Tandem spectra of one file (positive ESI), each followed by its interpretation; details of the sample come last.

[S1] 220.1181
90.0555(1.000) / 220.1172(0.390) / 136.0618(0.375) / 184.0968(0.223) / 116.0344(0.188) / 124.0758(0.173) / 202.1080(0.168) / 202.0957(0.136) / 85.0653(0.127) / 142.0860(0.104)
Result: [M+H]+ of C9H17NO5; best candidate, uncertain: pantothenic acid, CC(C)(CO)C(O)C(=O)NCCC(=O)O. Estimated probability 0.54. It comes off at 377 s.
Annotated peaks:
  m/z 85.0653 C5H9O+
  m/z 90.0555 C3H8NO2+
  m/z 116.0344 C4H6NO3+
  m/z 124.0758 C7H10NO+ (loss of C2H8O4)
  m/z 142.0860 C7H12NO2+ (loss of C2H6O3)
  m/z 184.0968 C9H14NO3+ (loss of 2 H2O)
  m/z 202.1080 C9H16NO4+ (loss of H2O)
  m/z 220.1172 C9H18NO5+ (precursor)
Ranked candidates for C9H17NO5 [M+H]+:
  pantothenic acid, CC(C)(CO)C(O)C(=O)NCCC(=O)O: 54%
  3-[(2,4-dihydroxy-4-methylpentanoyl)amino]propanoic acid, CC(C)(O)CC(O)C(=O)NCCC(=O)O: 4%
  none of these: 42%

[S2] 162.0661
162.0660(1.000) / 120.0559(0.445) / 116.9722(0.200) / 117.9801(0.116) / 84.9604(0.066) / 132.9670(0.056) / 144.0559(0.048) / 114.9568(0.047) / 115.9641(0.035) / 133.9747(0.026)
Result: Likely formula C8H7N3O ([M+H]+, ion C8H8N3O+). Estimated probability 0.86. It comes off at 376 s.
Annotated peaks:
  m/z 120.0559 C6H6N3+ (loss of C2H2O)
  m/z 144.0559 C8H6N3+ (loss of H2O)
  m/z 162.0660 C8H8N3O+ (precursor)

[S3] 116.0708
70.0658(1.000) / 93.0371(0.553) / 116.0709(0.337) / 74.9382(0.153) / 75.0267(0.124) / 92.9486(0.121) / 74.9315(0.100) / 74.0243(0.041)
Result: Likely Proline, O=C(O)C1CCCN1 (C5H9NO2, [M+H]+). It comes off at 378 s.

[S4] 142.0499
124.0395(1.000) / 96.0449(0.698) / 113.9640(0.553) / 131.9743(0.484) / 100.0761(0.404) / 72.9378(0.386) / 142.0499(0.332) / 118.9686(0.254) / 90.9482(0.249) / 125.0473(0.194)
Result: Likely formula C6H7NO3 ([M+H]+, ion C6H8NO3+). It comes off at 381 s.

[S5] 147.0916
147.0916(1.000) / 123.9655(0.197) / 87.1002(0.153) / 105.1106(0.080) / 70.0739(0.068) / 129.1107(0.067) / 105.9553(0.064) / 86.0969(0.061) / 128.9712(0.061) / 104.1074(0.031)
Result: Best ion formula, uncertain: C9H11N2+. It comes off at 375 s.

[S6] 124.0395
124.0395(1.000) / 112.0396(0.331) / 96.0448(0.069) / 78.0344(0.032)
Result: Likely formula C6H5NO2 ([M+H]+, ion C6H6NO2+). Estimated probability 0.79. It comes off at 379 s.
Annotated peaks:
  m/z 78.0344 C5H4N+ (loss of CH2O2)
  m/z 96.0448 C5H6NO+ (loss of CO)
  m/z 124.0395 C6H6NO2+ (precursor)

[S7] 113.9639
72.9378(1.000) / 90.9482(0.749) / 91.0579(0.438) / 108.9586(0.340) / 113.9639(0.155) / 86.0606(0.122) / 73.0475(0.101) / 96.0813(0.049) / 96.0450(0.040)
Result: Probably not a sample metabolite as such: iron adduct ion, FeC2H4NO+. Estimated probability 0.97. It comes off at 378 s.

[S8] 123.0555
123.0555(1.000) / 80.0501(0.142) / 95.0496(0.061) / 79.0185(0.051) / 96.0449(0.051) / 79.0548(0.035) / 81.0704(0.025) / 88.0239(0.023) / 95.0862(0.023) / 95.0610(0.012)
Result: [M+H]+ of C6H6N2O; a weak lead is Nicotinamide, NC(=O)c1cccnc1 or something close to it. Likely class: Pyridines and derivatives. Estimated probability 0.53. It comes off at 378 s.
Annotated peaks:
  m/z 79.0185 C5H3O+ (loss of CH4N2)
  m/z 80.0501 C5H6N+ (loss of HNCO)
  m/z 95.0610 C5H7N2+ (loss of CO)
  m/z 96.0449 C5H6NO+ (loss of HCN)
  m/z 123.0555 C6H7N2O+ (precursor)
Ranked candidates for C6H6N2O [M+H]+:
  Nicotinamide, NC(=O)c1cccnc1: 32%
  Isonicotinamide, NC(=O)c1ccncc1: 8%
  none of these: 60%

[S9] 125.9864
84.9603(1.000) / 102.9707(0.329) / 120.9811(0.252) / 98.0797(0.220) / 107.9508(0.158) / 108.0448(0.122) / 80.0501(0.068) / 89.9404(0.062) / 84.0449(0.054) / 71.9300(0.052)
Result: Probably not a sample metabolite as such: calcium adduct ion, CaC3H4NO2+. Estimated probability 0.65. It comes off at 377 s.

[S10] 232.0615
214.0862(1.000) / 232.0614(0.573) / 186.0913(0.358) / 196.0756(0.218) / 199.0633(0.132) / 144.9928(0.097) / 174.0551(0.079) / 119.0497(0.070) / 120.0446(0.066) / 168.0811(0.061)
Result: Composition C7H15NNaO4S+; not identified further. This scan alone may not settle the call. Much of the strong signal is not assigned to this ion. It comes off at 376 s.

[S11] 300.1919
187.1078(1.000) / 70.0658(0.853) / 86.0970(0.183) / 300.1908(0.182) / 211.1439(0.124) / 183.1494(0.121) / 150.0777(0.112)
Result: Likely formula C14H25N3O4 ([M+H]+, ion C14H26N3O4+). Likely class: Carboxylic acids and derivatives. Estimated probability 0.99. It comes off at 377 s.
Annotated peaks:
  m/z 70.0658 C4H8N+
  m/z 86.0970 C5H12N+
  m/z 183.1494 C10H19N2O+
  m/z 187.1078 C8H15N2O3+
  m/z 211.1439 C11H19N2O2+ (loss of C3H7NO2)
  m/z 300.1908 C14H26N3O4+ (precursor)
Ranked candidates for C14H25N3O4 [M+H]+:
  Ile-Pro-Ala, CCC(C)C(N)C(=O)N1CCCC1C(=O)NC(C)C(=O)O: 16%
  Leu-Pro-Ala, CC(C)CC(N)C(=O)N1CCCC1C(=O)NC(C)C(=O)O: 11%
  none of these: 73%

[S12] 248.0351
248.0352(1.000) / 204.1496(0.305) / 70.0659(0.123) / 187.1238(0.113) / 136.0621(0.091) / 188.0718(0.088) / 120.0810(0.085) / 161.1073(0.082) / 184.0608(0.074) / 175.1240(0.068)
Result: Low-mass fragments fit 136.0621 C5H6N5+. Formula: undetermined. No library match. It comes off at 376 s.

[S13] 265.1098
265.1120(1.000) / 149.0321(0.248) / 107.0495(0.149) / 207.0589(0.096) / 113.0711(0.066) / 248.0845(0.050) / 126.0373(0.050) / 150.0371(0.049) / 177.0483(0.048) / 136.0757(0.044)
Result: Precursor loses NH3 to 248.0845. Low-mass fragments fit 136.0757 C8H10NO+, 113.0711 C5H9N2O+, 107.0495 C7H7O+. Formula: undetermined. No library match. It comes off at 374 s.

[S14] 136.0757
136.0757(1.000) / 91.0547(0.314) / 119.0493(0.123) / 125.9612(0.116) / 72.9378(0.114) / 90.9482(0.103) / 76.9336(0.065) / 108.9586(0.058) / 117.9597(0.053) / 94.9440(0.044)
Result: Composition C8H10NO+; not identified further. It comes off at 379 s.

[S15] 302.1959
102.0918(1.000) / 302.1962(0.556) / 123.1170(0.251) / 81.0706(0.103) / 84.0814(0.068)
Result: [M+H]+ of C15H27NO5; best candidate, uncertain: CC1(C)CC(OC(=O)CCC(=O)O)CC(C)(C)N1CCO. Estimated probability 0.55. It comes off at 380 s.
Annotated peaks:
  m/z 81.0706 C6H9+
  m/z 84.0814 C5H10N+
  m/z 102.0918 C5H12NO+
  m/z 123.1170 C9H15+
  m/z 302.1962 C15H28NO5+ (precursor)
Ranked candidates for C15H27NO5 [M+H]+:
  CC1(C)CC(OC(=O)CCC(=O)O)CC(C)(C)N1CCO: 55%
  CC1(C)CC(O)CC(C)(C)N1CCOC(=O)CCC(=O)O: 7%
  CCON1C(C)(C)CC(OC(=O)CCC(=O)O)CC1(C)C: 3%
  none of these: 35%

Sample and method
MS platform: Q Exactive
Run details: extract: methanol; medium: MYM; run type: medium control
Data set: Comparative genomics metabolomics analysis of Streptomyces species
